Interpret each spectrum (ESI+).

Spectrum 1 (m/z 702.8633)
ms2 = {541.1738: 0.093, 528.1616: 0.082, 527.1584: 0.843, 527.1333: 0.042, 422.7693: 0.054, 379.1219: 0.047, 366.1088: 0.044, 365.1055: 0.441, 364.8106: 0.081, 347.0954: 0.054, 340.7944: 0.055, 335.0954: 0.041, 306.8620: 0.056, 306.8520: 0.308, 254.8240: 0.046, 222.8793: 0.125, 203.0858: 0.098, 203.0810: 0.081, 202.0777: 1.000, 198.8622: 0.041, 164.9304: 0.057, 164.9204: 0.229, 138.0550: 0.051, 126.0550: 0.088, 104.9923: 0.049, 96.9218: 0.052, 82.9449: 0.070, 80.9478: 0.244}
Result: By mass alone: 138.0550 C7H8NO2+, 126.0550 C6H8NO2+. Eluted at 0.8 min.

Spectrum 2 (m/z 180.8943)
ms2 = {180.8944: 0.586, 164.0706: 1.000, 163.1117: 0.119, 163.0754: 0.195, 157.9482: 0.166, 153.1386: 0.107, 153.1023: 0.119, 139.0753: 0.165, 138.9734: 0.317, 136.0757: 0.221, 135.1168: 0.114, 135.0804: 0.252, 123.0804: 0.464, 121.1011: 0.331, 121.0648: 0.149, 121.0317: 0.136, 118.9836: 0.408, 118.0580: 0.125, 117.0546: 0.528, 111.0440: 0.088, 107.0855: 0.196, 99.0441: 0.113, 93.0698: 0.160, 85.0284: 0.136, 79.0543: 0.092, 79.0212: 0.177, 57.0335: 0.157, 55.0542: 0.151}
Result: Unassigned. Eluted at 0.8 min.

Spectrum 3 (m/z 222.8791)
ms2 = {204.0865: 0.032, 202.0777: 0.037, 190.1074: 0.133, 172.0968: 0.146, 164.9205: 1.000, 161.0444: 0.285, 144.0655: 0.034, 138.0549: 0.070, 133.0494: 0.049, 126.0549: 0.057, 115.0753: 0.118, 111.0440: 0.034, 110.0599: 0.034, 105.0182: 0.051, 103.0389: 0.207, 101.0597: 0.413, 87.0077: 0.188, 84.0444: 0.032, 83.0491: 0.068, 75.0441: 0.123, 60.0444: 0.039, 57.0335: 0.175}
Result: No confident match or formula. Eluted at 0.8 min.

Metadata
Source given for the study: environmental samples
Extract: PPL solid-phase extraction
Method: laboratory 19
Material: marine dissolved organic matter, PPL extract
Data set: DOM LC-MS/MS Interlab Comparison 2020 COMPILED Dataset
